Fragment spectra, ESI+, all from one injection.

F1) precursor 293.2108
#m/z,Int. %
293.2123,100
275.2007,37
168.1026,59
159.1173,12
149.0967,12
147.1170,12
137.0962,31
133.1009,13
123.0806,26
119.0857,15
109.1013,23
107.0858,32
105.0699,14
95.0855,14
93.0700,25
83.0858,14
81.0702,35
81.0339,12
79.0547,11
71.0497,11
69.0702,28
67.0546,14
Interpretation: Composition C18H29O3+; not identified further. Likely class: Fatty Acyls. RT 3.4 min.
Peak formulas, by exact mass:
- 293.2123 C18H29O3+ precursor
- 275.2007 C18H27O2+ (H2O lost)
- 159.1173 C12H15+
- 149.0967 C10H13O+
- 147.1170 C11H15+
- 137.0962 C9H13O+
- 133.1009 C10H13+
- 123.0806 C8H11O+
- 119.0857 C9H11+
- 109.1013 C8H13+
- 107.0858 C8H11+
- 105.0699 C8H9+
- 95.0855 C7H11+
- 93.0700 C7H9+
- 83.0858 C6H11+
- 81.0702 C6H9+
- 81.0339 C5H5O+
- 79.0547 C6H7+
- 71.0497 C4H7O+
- 69.0702 C5H9+
- 67.0546 C5H7+

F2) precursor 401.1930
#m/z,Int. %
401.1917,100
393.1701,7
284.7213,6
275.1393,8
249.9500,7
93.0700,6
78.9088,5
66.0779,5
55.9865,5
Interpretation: Best ion formula, uncertain: C21H30NaO6+. RT 3.2 min.

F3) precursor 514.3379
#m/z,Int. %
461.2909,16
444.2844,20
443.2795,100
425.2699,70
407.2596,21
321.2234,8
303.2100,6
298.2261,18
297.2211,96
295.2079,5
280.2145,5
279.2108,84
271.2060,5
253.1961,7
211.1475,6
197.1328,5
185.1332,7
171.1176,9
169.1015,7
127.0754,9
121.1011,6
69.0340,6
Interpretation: Likely formula C27H44O8 ([M+NH4]+, ion C27H48NO8+). RT 3.5 min.
Peak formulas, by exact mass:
- 461.2909 C27H41O6+ (2 H2O + NH3 lost)
- 443.2795 C27H39O5+ (H9NO3 lost)
- 425.2699 C27H37O4+ (H11NO4 lost)
- 279.2108 C21H27+
- 271.2060 C19H27O+
- 253.1961 C19H25+
- 211.1475 C16H19+
- 197.1328 C15H17+
- 185.1332 C14H17+
- 171.1176 C13H15+
- 169.1015 C13H13+
- 127.0754 C7H11O2+
- 121.1011 C9H13+
- 69.0340 C4H5O+

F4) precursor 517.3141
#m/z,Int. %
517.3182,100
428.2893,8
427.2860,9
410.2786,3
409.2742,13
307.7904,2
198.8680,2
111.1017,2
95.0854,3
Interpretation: Small ions: 95.0854 C7H11+. Tentative formulas, best first: C28H46NaO7+, score 0.31. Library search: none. RT 3.4 min.

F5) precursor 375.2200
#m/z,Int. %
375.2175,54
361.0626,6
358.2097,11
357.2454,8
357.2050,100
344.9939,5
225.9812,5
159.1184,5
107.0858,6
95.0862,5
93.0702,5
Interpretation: Small ions: 107.0858 C8H11+, 93.0702 C7H9+. No confident formula. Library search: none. RT 3.5 min.

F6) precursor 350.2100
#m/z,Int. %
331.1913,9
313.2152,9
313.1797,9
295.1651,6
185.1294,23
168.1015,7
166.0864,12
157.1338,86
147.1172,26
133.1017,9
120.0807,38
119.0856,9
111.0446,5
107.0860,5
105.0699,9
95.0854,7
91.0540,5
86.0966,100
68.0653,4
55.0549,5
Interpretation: Small ions: 157.1338 C8H17N2O+, 147.1172 C11H15+, 133.1017 C10H13+, 120.0807 C8H10N+, 119.0856 C9H11+, 107.0860 C8H11+, 105.0699 C8H9+, 95.0854 C7H11+, 86.0966 C5H12N+. Possible markers: 120.0807 (phenylalanine immonium), 86.0966 (leucine or isoleucine immonium). Tentative formulas, best first: C15H32N3O4S+, score 0.15. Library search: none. RT 3.0 min.

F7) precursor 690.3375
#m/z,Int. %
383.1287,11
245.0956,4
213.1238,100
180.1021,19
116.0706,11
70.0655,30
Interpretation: Likely formula C30H51N5O11S ([M+H]+, ion C30H52N5O11S+). A better scan would help confirm this. RT 3.4 min.
Ranked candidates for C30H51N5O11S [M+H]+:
- CSCCC(NCC(=O)C(O)C(O)C(O)CO)C(=O)NC(C)C(=O)NC(CC(C)C)C(=O)N1CCCC1C(=O)N1CCCC1C(=O)O (in silico) (16%)
- something else (84%)
Peak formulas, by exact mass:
- 213.1238 C10H17N2O3+
- 180.1021 C10H14NO2+
- 116.0706 C5H10NO2+
- 70.0655 C4H8N+

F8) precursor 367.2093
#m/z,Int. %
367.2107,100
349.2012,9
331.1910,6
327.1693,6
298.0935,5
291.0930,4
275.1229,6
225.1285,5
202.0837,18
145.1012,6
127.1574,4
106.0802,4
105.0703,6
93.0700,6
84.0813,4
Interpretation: Small ions: 145.1012 C11H13+, 105.0703 C8H9+, 93.0700 C7H9+, 84.0813 C5H10N+. Possible markers: 84.0813 (lysine or pipecolate immonium). No confident formula. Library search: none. RT 3.3 min.

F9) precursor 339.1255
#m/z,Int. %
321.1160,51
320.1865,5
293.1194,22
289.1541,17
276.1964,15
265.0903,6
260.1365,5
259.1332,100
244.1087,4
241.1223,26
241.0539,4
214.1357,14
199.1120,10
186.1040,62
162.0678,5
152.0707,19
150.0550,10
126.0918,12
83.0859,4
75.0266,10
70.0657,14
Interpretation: Losses from the precursor: H2O to 321.1160, CH2O2 to 293.1194. Small ions: 126.0918 C7H12NO+, 70.0657 C4H8N+. No confident formula. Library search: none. RT 3.2 min.

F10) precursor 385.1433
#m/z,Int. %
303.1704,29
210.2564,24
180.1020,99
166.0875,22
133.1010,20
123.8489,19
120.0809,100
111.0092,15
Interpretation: Best ion formula, uncertain: C17H25N2O6S+. A better scan would help confirm this. RT 3.2 min.
Peak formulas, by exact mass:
- 303.1704 C17H23N2O3+ (H2O3S lost)
- 180.1020 C10H14NO2+
- 133.1010 C10H13+
- 120.0809 C8H10N+

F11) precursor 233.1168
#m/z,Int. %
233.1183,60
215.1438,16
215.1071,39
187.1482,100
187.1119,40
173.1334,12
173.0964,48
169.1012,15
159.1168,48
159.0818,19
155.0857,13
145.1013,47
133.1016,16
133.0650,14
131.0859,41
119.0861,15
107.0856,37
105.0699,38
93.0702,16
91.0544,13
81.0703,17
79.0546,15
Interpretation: Composition C14H17O3+; not identified further. RT 3.5 min.
Peak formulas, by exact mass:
- 233.1183 C14H17O3+ precursor
- 215.1071 C14H15O2+ (H2O lost)
- 187.1119 C13H15O+ (CH2O2 lost)
- 173.0964 C12H13O+ (C2H4O2 lost)
- 169.1012 C13H13+ (CH2O2 + H2O lost)
- 159.1168 C12H15+ (C2H2O3 lost)
- 155.0857 C12H11+ (C2H6O3 lost)
- 145.1013 C11H13+ (C3H4O3 lost)
- 133.1016 C10H13+
- 133.0650 C9H9O+
- 131.0859 C10H11+
- 119.0861 C9H11+
- 107.0856 C8H11+
- 105.0699 C8H9+
- 93.0702 C7H9+
- 91.0544 C7H7+
- 81.0703 C6H9+
- 79.0546 C6H7+

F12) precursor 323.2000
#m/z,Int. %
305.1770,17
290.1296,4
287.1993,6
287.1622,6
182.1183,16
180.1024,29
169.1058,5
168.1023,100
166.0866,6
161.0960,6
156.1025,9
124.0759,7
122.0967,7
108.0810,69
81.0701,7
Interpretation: Small ions: 122.0967 C8H12N+, 108.0810 C7H10N+, 81.0701 C6H9+. No confident formula. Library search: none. RT 3.3 min.

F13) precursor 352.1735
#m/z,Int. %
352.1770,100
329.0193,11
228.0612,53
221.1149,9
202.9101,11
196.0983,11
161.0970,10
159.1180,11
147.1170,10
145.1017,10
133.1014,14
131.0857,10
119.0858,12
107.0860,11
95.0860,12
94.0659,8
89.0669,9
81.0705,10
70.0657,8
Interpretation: Small ions: 147.1170 C11H15+, 145.1017 C11H13+, 133.1014 C10H13+, 131.0857 C10H11+, 119.0858 C9H11+, 107.0860 C8H11+, 95.0860 C7H11+, 94.0659 C6H8N+, 81.0705 C6H9+, 70.0657 C4H8N+. Possible markers: 70.0657 (proline immonium). No confident formula. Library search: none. RT 3.3 min.

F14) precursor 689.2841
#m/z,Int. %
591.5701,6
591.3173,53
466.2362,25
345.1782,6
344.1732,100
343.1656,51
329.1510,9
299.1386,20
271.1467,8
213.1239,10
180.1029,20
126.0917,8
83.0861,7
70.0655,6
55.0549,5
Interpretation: Small ions: 126.0917 C7H12NO+, 83.0861 C6H11+, 70.0655 C4H8N+, 55.0549 C4H7+. No confident formula. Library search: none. RT 3.3 min.

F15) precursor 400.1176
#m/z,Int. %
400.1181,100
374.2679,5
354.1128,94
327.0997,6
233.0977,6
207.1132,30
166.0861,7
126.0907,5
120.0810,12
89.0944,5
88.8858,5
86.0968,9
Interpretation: Losses from the precursor: CH2O2 to 354.1128. Small ions: 120.0810 C8H10N+, 86.0968 C5H12N+. No confident formula. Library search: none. RT 3.1 min.

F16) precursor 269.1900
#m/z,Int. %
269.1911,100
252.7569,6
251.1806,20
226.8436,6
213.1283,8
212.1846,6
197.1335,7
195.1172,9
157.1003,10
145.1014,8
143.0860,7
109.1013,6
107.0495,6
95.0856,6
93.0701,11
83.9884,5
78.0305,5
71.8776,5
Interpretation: Best ion formula, uncertain: C19H25O+. RT 3.5 min.
Ranked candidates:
- 6-Dehydrotestosterone, CC12CCC(=O)C=C1C=CC1C2CCC2(C)C(O)CCC12 as [M+H-H2O]+ (13%)
- CC12C=CC3=C4CCC(C=O)C=C4CCC3C1CCC2 as [M+H]+ (10%)
- CC1CC=C2C3=C(CCC21)C1(C)CCC(=O)C=C1CC3 as [M+H]+ (7%)
- something else (70%)
Peak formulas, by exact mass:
- 269.1911 C19H25O+ precursor
- 251.1806 C19H23+ (H2O lost)
- 213.1283 C15H17O+ (C4H8 lost)
- 197.1335 C15H17+ (C4H8O lost)
- 195.1172 C15H15+ (C4H10O lost)
- 145.1014 C11H13+
- 143.0860 C11H11+
- 109.1013 C8H13+
- 107.0495 C7H7O+
- 95.0856 C7H11+
- 93.0701 C7H9+

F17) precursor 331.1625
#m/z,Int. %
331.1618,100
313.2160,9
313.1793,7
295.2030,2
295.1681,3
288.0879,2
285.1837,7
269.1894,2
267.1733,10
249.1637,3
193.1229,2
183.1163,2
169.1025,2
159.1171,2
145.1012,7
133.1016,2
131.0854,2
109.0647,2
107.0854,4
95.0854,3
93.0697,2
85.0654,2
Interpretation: Best ion formula, uncertain: C16H24N2NaO4+. A better scan would help confirm this. RT 3.1 min.

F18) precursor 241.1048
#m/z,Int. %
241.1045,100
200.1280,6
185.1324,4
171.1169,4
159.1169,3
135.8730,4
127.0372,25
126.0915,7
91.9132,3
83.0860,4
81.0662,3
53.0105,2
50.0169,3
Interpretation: Best ion formula, uncertain: C10H18NaO5+. A better scan would help confirm this. RT 3.3 min.

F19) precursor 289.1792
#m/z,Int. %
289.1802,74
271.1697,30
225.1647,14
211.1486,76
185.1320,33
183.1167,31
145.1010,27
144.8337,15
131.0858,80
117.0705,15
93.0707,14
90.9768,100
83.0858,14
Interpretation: Best ion formula, uncertain: C18H25O3+. RT 2.9 min.
Ranked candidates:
- Cc1ccc2c(c1CCC1CC(O)CC(=O)O1)CCCC2 as [M+H]+ (11%)
- Compactin diol lactone, CC1C=CC2=CCCC(O)C2C1CCC1CC(O)CC(=O)O1 as [M+H-H2O]+ (5%)
- COC(=O)C1c2ccccc2C2(C)CCCC(C)(CO)C12 as [M+H]+ (4%)
- something else (80%)
Peak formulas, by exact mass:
- 289.1802 C18H25O3+ precursor
- 271.1697 C18H23O2+ (H2O lost)
- 225.1647 C17H21+ (CH2O2 + H2O lost)
- 211.1486 C16H19+ (C2H6O3 lost)
- 185.1320 C14H17+
- 183.1167 C14H15+
- 145.1010 C11H13+
- 131.0858 C10H11+
- 117.0705 C9H9+
- 93.0707 C7H9+
- 83.0858 C6H11+

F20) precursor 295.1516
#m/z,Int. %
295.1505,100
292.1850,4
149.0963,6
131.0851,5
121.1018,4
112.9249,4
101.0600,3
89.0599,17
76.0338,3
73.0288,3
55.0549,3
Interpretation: Best ion formula, uncertain: C14H24NaO5+. This ion alone may not settle the call. RT 3.0 min.
Peak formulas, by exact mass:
- 295.1505 C14H24NaO5+ precursor
- 149.0963 C10H13O+
- 131.0851 C10H11+
- 121.1018 C9H13+
- 101.0600 C5H9O2+
- 89.0599 C4H9O2+
- 73.0288 C3H5O2+
- 55.0549 C4H7+

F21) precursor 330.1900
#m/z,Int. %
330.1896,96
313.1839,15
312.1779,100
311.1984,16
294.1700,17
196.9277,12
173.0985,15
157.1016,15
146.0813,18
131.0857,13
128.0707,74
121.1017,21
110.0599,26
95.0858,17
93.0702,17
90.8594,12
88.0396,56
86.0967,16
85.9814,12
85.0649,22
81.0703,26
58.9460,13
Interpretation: Best ion formula, uncertain: C16H28NO6+. This ion alone may not settle the call. RT 3.2 min.
Peak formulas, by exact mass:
- 330.1896 C16H28NO6+ precursor
- 294.1700 C16H24NO4+ (2 H2O lost)
- 157.1016 C12H13+
- 146.0813 C6H12NO3+
- 131.0857 C10H11+
- 128.0707 C6H10NO2+
- 121.1017 C9H13+
- 110.0599 C6H8NO+
- 95.0858 C7H11+
- 93.0702 C7H9+
- 88.0396 C3H6NO2+
- 86.0967 C5H12N+
- 85.0649 C5H9O+
- 81.0703 C6H9+

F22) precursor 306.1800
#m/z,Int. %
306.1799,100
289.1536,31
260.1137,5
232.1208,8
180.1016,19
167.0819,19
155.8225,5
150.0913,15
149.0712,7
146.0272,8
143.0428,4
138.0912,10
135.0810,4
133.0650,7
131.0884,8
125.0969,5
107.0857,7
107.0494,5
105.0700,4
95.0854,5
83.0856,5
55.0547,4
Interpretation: Best ion formula, uncertain: C16H24N3O3+. A better scan would help confirm this. RT 2.9 min.
Peak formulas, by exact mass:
- 306.1799 C16H24N3O3+ precursor
- 232.1208 C13H16N2O2+•
- 180.1016 C10H14NO2+
- 167.0819 C8H11N2O2+
- 150.0913 C9H12NO+
- 149.0712 C8H9N2O+
- 138.0912 C8H12NO+
- 135.0810 C9H11O+
- 133.0650 C9H9O+
- 125.0969 C8H13O+
- 107.0857 C8H11+
- 107.0494 C7H7O+
- 105.0700 C8H9+
- 95.0854 C7H11+
- 83.0856 C6H11+
- 55.0547 C4H7+

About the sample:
Organism: Rattus norvegicus
Mass spectrometer: Q Exactive
Preparation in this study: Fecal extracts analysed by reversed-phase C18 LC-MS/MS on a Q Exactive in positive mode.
Material: feces
Treatment: prebiotic diet
Setting: chronic disruption of rhythms
Study: ONR Primary - Rat - fecal
Keywords: ONR, Stool, metabolomics, sleep, GNPS
Accession: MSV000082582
